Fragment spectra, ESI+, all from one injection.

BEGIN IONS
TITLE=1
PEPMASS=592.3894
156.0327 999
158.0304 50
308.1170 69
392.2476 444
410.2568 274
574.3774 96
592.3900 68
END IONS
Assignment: Formula: undetermined. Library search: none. RT 16.5 min.

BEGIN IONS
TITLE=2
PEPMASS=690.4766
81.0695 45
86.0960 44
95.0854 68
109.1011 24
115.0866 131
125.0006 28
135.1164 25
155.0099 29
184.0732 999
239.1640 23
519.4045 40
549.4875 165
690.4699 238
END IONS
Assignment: By mass alone: 115.0866 C5H11N2O+, 95.0854 C7H11+. Formula: undetermined. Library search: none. RT 15.5 min.

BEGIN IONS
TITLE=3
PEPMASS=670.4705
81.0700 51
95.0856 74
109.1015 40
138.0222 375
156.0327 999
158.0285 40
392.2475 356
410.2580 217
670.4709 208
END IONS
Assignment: By mass alone: 95.0856 C7H11+, 81.0700 C6H9+. Candidate ion formulas, none certain: C37H68NO7S+ (100% of fragment height). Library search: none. RT 16.4 min.

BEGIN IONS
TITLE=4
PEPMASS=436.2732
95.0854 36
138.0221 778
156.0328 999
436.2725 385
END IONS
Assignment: Best ion formula, uncertain: C21H42NO6S+. Estimated probability 0.60. RT 12.1 min.
Peaks: m/z 138.0221 C3H8NO3S+; m/z 156.0328 C3H10NO4S+; m/z 436.2725 C21H42NO6S+ precursor

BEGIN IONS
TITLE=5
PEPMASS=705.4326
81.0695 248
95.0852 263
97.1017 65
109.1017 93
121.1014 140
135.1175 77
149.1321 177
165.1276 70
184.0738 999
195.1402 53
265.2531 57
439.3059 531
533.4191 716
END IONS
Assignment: By mass alone: 149.1321 C11H17+, 135.1175 C10H15+, 121.1014 C9H13+, 109.1017 C8H13+, 97.1017 C7H13+, 95.0852 C7H11+. Candidate ion formulas, none certain: C43H61O8+ (96% of fragment height). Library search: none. RT 15.5 min.

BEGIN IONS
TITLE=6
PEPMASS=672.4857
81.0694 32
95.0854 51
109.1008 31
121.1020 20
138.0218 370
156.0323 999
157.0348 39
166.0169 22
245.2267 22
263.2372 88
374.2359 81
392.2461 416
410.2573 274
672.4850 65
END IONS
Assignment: By mass alone: 95.0854 C7H11+. Candidate ion formulas, none certain: C37H70NO7S+ (100% of fragment height). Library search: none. RT 16.4 min.

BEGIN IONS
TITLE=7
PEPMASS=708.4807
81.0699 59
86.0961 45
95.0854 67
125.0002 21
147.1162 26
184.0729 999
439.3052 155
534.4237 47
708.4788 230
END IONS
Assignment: Likely formula C36H70NO10P ([M+H]+, ion C36H71NO10P+). Estimated probability 0.76. RT 15.5 min.
Peaks: m/z 81.0699 C6H9+; m/z 86.0961 C5H12N+; m/z 95.0854 C7H11+; m/z 184.0729 C5H15NO4P+; m/z 439.3052 C25H43O6+; m/z 708.4788 C36H71NO10P+ precursor

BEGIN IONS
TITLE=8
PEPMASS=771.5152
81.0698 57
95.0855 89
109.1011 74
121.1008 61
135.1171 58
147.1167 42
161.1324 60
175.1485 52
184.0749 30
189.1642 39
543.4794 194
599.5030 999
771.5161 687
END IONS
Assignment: Best ion formula, uncertain: C42H76O10P+. RT 15.2 min.
Peaks: m/z 81.0698 C6H9+; m/z 95.0855 C7H11+; m/z 109.1011 C8H13+; m/z 121.1008 C9H13+; m/z 135.1171 C10H15+; m/z 147.1167 C11H15+; m/z 161.1324 C12H17+; m/z 175.1485 C13H19+; m/z 543.4794 C36H63O3+; m/z 599.5030 C39H67O4+; m/z 771.5161 C42H76O10P+ precursor

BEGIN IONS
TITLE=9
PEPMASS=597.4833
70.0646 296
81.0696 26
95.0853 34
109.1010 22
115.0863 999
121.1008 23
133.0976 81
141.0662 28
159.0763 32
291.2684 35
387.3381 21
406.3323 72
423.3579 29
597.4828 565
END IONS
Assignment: Best ion formula, uncertain: C34H65N2O6+. Estimated probability 0.70. RT 15.1 min.
Peaks: m/z 70.0646 C4H8N+; m/z 115.0863 C5H11N2O+; m/z 133.0976 C5H13N2O2+; m/z 406.3323 C25H44NO3+; m/z 597.4828 C34H65N2O6+ precursor

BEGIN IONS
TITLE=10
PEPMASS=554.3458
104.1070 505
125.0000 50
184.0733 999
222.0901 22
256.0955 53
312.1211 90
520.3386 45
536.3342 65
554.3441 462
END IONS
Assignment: Likely formula C26H52NO9P ([M+H]+, ion C26H53NO9P+). Estimated probability 0.96. RT 10.9 min.
Ranked candidates for C26H52NO9P [M+H]+: 9% CC(=O)OC(COCCCCCCCCCCCCCCCC(=O)O)COP(=O)([O-])OCC[N+](C)(C)C; 91% none of these
Peaks: m/z 104.1070 C5H14NO+; m/z 125.0000 C2H6O4P+; m/z 184.0733 C5H15NO4P+; m/z 312.1211 C11H23NO7P+; m/z 536.3342 C26H51NO8P+ (H2O lost); m/z 554.3441 C26H53NO9P+ precursor

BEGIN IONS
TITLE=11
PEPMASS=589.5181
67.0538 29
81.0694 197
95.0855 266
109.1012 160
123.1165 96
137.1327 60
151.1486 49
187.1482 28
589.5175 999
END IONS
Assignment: Candidate ion formulas, none certain: C38H69O4+ (100% of fragment height). If right, neutral C38H68O4, [M+H]+. If C38H69O4+: main product ions: 187.1482 C14H19+, 151.1486 C11H19+, 137.1327 C10H17+, 123.1165 C9H15+, 109.1012 C8H13+, 95.0855 C7H11+, 81.0694 C6H9+, 67.0538 C5H7+. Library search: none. RT 15.4 min.

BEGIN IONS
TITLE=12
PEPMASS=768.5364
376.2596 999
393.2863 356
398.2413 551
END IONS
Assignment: [2M+NH4]+ of C21H33N3O3; best candidate, uncertain: CC(C)(C)C(=O)Nc1cc(NC(=O)C(C)(C)C)cc(NC(=O)C(C)(C)C)c1. This ion alone may not settle the call. Estimated probability 0.53. RT 10.4 min.
Peaks: m/z 376.2596 C21H34N3O3+; m/z 393.2863 C21H37N4O3+

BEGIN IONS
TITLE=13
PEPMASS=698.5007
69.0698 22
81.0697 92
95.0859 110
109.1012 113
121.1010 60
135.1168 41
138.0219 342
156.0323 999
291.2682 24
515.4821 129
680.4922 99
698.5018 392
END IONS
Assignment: By mass alone: 121.1010 C9H13+, 109.1012 C8H13+, 95.0859 C7H11+, 81.0697 C6H9+. Candidate ion formulas, none certain: C39H72NO7S+ (100% of fragment height). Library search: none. RT 16.6 min.

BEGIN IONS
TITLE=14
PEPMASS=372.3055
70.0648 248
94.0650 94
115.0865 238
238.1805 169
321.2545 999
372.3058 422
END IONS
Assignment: By mass alone: 115.0865 C5H11N2O+, 94.0650 C6H8N+, 70.0648 C4H8N+. Formula: undetermined. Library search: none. RT 16.0 min.

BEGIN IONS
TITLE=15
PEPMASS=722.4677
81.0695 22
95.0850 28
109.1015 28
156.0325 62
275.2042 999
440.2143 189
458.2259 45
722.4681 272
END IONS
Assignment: Candidate ion formulas, none certain: C40H70NO6P2+ (100% of fragment height). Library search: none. RT 15.4 min.

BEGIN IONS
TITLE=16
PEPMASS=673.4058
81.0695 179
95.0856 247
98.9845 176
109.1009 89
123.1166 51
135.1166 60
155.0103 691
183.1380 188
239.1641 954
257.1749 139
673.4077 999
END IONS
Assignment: By mass alone: 135.1166 C10H15+, 123.1166 C9H15+, 109.1009 C8H13+, 95.0856 C7H11+, 81.0695 C6H9+. Candidate ion formulas, none certain: C35H62O10P+ (100% of fragment height). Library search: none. RT 15.3 min.

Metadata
Sample origin: Epibacterium
MS platform: impact II
Preparation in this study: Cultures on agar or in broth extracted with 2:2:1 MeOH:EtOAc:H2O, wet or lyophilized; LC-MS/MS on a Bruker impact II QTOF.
Study design: Bacteria isolated from Scleractinia corals were cultured on agar or in broth and extracted, either wet or lyophilized. Extracts were tested for activity against pathogenic Vibrio, relevant to Stony Coral Tissue Loss Disease. Media, solvent and LC-MS blanks are included.
Extract: Wet
Strain: Cnat-2-28
Medium: agar
Study: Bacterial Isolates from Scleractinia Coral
